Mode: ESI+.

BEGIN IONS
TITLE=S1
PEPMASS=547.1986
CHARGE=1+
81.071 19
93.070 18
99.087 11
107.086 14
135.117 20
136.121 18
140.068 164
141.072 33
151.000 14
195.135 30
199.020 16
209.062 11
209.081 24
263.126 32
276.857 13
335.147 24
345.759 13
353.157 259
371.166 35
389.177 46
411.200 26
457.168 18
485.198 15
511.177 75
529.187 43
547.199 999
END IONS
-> Likely formula C22H36O14 ([M+Na]+, ion C22H36NaO14+). Estimated probability 0.88. tR 3.0 min.
Peaks: 547.199 precursor | 485.198 C21H34NaO11+ loss of CH2O3 | 457.168 C19H30NaO11+ loss of C3H6O3 | 411.200 C19H32NaO8+ loss of C3H4O6 | 389.177 C16H30NaO9+ loss of C6H6O5 | 353.157 C16H26NaO7+ loss of C6H10O7 | 335.147 C16H24NaO6+ | 263.126 C13H20NaO4+ | 209.081 C11H13O4+ | 195.135 C10H20NaO2+ | 151.000 C5H4NaO4+ | 135.117 C10H15+ | 107.086 C8H11+ | 93.070 C7H9+ | 81.071 C6H9+

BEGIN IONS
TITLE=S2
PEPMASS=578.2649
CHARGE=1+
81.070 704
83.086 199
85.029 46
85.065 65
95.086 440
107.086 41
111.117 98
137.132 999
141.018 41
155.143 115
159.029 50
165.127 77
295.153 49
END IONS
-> Tentative composition C22H44NO16+. Another ion of the same compound would help confirm this. Estimated probability 0.82. tR 3.0 min.
Peaks: 165.127 C11H17O+ | 159.029 C6H7O5+ | 155.143 C10H19O+ | 141.018 C6H5O4+ | 137.132 C10H17+ | 111.117 C8H15+ | 107.086 C8H11+ | 95.086 C7H11+ | 85.065 C5H9O+ | 85.029 C4H5O2+ | 83.086 C6H11+ | 81.070 C6H9+

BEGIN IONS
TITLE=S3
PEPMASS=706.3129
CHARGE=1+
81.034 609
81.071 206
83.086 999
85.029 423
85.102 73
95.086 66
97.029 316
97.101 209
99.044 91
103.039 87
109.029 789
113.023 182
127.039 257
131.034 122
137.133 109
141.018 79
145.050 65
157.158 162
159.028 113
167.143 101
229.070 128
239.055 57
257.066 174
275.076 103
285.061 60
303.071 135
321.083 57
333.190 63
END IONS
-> Low-mass fragments fit 167.143 C11H19O+, 157.158 C10H21O+, 145.050 C6H9O4+, 141.018 C6H5O4+, 137.133 C10H17+, 131.034 C5H7O4+, 127.039 C6H7O3+, 113.023 C5H5O3+, 109.029 C6H5O2+, 103.039 C4H7O3+, 99.044 C5H7O2+, 97.101 C7H13+, 97.029 C5H5O2+, 95.086 C7H11+, 85.029 C4H5O2+, 83.086 C6H11+, 81.034 C5H5O+. Tentative formulas, best first: C28H52NO19+ 0.34. tR 3.1 min.

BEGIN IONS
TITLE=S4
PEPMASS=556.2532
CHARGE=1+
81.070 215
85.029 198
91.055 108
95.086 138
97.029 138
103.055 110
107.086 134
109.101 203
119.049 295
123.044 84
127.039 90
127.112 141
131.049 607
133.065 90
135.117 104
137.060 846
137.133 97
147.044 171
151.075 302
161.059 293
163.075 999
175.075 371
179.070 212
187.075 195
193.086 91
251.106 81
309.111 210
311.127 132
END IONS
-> Tentative formulas, best first: C30H38NO9+ 0.90. If C30H38NO9+: main product ions: 193.086 C11H13O3+, 187.075 C12H11O2+, 179.070 C10H11O3+, 175.075 C11H11O2+, 163.075 C10H11O2+, 161.059 C10H9O2+, 151.075 C9H11O2+, 147.044 C9H7O2+, 137.133 C10H17+, 137.060 C8H9O2+, 135.117 C10H15+, 133.065 C9H9O+, 131.049 C9H7O+, 127.112 C8H15O+, 127.039 C6H7O3+, 123.044 C7H7O2+, 119.049 C8H7O+, 109.101 C8H13+, 107.086 C8H11+, 103.055 C8H7+, 97.029 C5H5O2+, 95.086 C7H11+, 91.055 C7H7+, 85.029 C4H5O2+, 81.070 C6H9+. tR 3.1 min.

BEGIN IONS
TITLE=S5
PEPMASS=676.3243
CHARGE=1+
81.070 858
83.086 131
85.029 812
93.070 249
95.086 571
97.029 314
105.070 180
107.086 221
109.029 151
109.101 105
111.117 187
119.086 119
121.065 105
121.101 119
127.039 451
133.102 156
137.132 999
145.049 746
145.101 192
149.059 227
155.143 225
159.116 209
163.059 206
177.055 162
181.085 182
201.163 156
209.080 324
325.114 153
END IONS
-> Low-mass fragments fit 145.049 C6H9O4+, 137.132 C10H17+, 133.102 C10H13+, 127.039 C6H7O3+, 121.101 C9H13+, 121.065 C8H9O+, 119.086 C9H11+, 111.117 C8H15+, 109.101 C8H13+, 109.029 C6H5O2+, 107.086 C8H11+, 105.070 C8H9+, 97.029 C5H5O2+, 95.086 C7H11+, 93.070 C7H9+, 85.029 C4H5O2+, 83.086 C6H11+, 81.070 C6H9+. tR 3.1 min.

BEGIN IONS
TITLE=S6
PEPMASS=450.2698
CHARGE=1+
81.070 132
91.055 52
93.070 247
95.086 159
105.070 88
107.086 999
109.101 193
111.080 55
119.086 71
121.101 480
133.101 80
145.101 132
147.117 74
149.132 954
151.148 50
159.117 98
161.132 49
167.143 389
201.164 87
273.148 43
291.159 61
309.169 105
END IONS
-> Likely formula C21H36O9 ([M+NH4]+, ion C21H40NO9+). Another ion of the same compound would help confirm this. Estimated probability 0.87. tR 3.4 min.
Peaks: 201.164 C15H21+ | 167.143 C11H19O+ | 161.132 C12H17+ | 159.117 C12H15+ | 151.148 C11H19+ | 149.132 C11H17+ | 147.117 C11H15+ | 145.101 C11H13+ | 133.101 C10H13+ | 121.101 C9H13+ | 119.086 C9H11+ | 111.080 C7H11O+ | 109.101 C8H13+ | 107.086 C8H11+ | 105.070 C8H9+ | 95.086 C7H11+ | 93.070 C7H9+ | 91.055 C7H7+ | 81.070 C6H9+

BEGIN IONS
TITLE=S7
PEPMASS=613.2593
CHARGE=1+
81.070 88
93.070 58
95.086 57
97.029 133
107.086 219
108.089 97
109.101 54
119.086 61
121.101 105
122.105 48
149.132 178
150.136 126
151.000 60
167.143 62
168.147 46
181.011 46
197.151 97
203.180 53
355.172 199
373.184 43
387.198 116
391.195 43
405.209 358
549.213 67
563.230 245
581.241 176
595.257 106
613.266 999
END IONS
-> Low-mass fragments fit 167.143 C11H19O+, 149.132 C11H17+, 121.101 C9H13+, 119.086 C9H11+, 109.101 C8H13+, 107.086 C8H11+, 97.029 C5H5O2+, 95.086 C7H11+, 93.070 C7H9+, 81.070 C6H9+. tR 3.4 min.

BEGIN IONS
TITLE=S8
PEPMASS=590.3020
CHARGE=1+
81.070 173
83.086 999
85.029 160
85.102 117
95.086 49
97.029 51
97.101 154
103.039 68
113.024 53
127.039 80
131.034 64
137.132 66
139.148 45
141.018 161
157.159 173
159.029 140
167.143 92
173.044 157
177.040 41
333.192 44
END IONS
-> Low-mass fragments fit 167.143 C11H19O+, 157.159 C10H21O+, 141.018 C6H5O4+, 137.132 C10H17+, 131.034 C5H7O4+, 127.039 C6H7O3+, 113.024 C5H5O3+, 103.039 C4H7O3+, 97.101 C7H13+, 97.029 C5H5O2+, 85.102 C6H13+, 85.029 C4H5O2+, 83.086 C6H11+, 81.070 C6H9+. Tentative formulas, best first: C24H48NO15+ 0.34. tR 3.5 min.

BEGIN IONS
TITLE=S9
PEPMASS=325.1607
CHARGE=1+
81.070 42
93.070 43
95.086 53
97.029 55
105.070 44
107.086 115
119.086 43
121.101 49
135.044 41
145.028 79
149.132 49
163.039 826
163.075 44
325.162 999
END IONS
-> Low-mass fragments fit 149.132 C11H17+, 121.101 C9H13+, 119.086 C9H11+, 107.086 C8H11+, 105.070 C8H9+, 97.029 C5H5O2+, 95.086 C7H11+, 93.070 C7H9+, 81.070 C6H9+. Tentative formulas, best first: C15H26NaO6+ 0.10. tR 3.6 min.

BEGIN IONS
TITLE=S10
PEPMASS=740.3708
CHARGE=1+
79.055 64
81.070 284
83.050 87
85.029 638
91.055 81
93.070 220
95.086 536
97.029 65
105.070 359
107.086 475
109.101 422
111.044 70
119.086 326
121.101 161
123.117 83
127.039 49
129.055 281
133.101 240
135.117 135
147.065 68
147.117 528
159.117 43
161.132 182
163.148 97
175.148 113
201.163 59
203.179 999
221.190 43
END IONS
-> Low-mass fragments fit 163.148 C12H19+, 161.132 C12H17+, 147.117 C11H15+, 135.117 C10H15+, 133.101 C10H13+, 129.055 C6H9O3+, 123.117 C9H15+, 121.101 C9H13+, 119.086 C9H11+, 111.044 C6H7O2+, 109.101 C8H13+, 107.086 C8H11+, 105.070 C8H9+, 97.029 C5H5O2+, 95.086 C7H11+, 93.070 C7H9+, 91.055 C7H7+, 85.029 C4H5O2+, 83.050 C5H7O+, 81.070 C6H9+, 79.055 C6H7+. Tentative formulas, best first: C33H58NO17+ 0.13. tR 3.7 min.

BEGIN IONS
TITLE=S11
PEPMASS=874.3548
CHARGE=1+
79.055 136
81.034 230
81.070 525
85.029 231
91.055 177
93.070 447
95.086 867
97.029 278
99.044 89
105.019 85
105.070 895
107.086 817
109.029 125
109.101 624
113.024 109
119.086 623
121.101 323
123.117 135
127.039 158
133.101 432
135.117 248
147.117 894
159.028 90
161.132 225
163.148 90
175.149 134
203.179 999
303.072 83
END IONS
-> Low-mass fragments fit 163.148 C12H19+, 161.132 C12H17+, 147.117 C11H15+, 135.117 C10H15+, 133.101 C10H13+, 127.039 C6H7O3+, 123.117 C9H15+, 121.101 C9H13+, 119.086 C9H11+, 113.024 C5H5O3+, 109.101 C8H13+, 109.029 C6H5O2+, 107.086 C8H11+, 105.070 C8H9+, 105.019 C3H5O4+, 99.044 C5H7O2+, 97.029 C5H5O2+, 95.086 C7H11+, 93.070 C7H9+, 91.055 C7H7+, 85.029 C4H5O2+, 81.070 C6H9+, 81.034 C5H5O+. Possible markers: 91.055 (benzyl or tropylium). tR 3.7 min.

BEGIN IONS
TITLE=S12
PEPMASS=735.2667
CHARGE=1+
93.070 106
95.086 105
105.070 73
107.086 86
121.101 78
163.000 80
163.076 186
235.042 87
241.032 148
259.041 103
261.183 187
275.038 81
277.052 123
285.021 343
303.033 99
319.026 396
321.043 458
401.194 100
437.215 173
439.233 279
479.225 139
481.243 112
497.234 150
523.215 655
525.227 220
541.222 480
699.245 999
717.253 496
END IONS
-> Precursor loses 2 H2O to 699.245. Low-mass fragments fit 121.101 C9H13+, 107.086 C8H11+, 105.070 C8H9+, 95.086 C7H11+, 93.070 C7H9+. tR 3.7 min.

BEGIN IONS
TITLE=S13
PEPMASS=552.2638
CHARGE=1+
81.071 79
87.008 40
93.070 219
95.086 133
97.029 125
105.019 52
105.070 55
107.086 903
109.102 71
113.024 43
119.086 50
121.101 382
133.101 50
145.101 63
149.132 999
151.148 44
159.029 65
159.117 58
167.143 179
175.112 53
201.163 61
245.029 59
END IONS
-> Tentative composition C24H42NO13+. Estimated probability 0.53. tR 3.8 min.
Peaks: 245.029 C9H9O8+ | 201.163 C15H21+ | 175.112 C12H15O+ | 167.143 C11H19O+ | 159.117 C12H15+ | 159.029 C6H7O5+ | 151.148 C11H19+ | 149.132 C11H17+ | 145.101 C11H13+ | 133.101 C10H13+ | 121.101 C9H13+ | 119.086 C9H11+ | 113.024 C5H5O3+ | 109.102 C8H13+ | 107.086 C8H11+ | 105.070 C8H9+ | 105.019 C3H5O4+ | 97.029 C5H5O2+ | 95.086 C7H11+ | 93.070 C7H9+ | 87.008 C3H3O3+ | 81.071 C6H9+

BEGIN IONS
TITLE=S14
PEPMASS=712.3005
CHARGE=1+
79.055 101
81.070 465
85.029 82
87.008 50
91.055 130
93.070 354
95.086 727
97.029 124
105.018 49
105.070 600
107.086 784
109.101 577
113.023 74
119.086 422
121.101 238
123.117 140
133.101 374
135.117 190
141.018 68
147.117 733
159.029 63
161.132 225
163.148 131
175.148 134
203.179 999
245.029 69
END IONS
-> Tentative formulas, best first: C30H50NO18+ 0.75. The first would be C30H46O18 as [M+NH4]+. If C30H50NO18+: fragments: 245.029 C9H9O8+, 203.179 C15H23+, 175.148 C13H19+, 163.148 C12H19+, 161.132 C12H17+, 159.029 C6H7O5+, 147.117 C11H15+, 141.018 C6H5O4+, 135.117 C10H15+, 133.101 C10H13+, 123.117 C9H15+, 121.101 C9H13+, 119.086 C9H11+, 113.023 C5H5O3+, 109.101 C8H13+, 107.086 C8H11+, 105.070 C8H9+, 105.018 C3H5O4+, 97.029 C5H5O2+, 95.086 C7H11+, 93.070 C7H9+, 91.055 C7H7+, 87.008 C3H3O3+, 85.029 C4H5O2+, 81.070 C6H9+, 79.055 C6H7+. tR 3.8 min.

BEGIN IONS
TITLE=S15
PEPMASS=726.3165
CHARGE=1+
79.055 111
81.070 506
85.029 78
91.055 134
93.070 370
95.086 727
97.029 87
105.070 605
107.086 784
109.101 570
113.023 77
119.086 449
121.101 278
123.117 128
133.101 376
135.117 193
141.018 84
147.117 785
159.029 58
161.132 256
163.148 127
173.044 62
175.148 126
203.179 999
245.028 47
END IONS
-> Tentative formulas, best first: C31H52NO18+ 0.90. The first would be C31H48O18 as [M+NH4]+. If C31H52NO18+: peaks explained: 245.028 C9H9O8+, 203.179 C15H23+, 175.148 C13H19+, 173.044 C7H9O5+, 163.148 C12H19+, 161.132 C12H17+, 159.029 C6H7O5+, 147.117 C11H15+, 141.018 C6H5O4+, 135.117 C10H15+, 133.101 C10H13+, 123.117 C9H15+, 121.101 C9H13+, 119.086 C9H11+, 113.023 C5H5O3+, 109.101 C8H13+, 107.086 C8H11+, 105.070 C8H9+, 97.029 C5H5O2+, 95.086 C7H11+, 93.070 C7H9+, 91.055 C7H7+, 85.029 C4H5O2+, 81.070 C6H9+, 79.055 C6H7+. tR 3.9 min.

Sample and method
Sample origin: Stachytarpheta cayennensis
Mass spectrometer: Q Exactive
Extract: methanol-water (4:1)
Method: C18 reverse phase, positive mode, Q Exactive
Latitude and longitude as deposited: 21.59 N, 157.96 W
Material: plant
Study: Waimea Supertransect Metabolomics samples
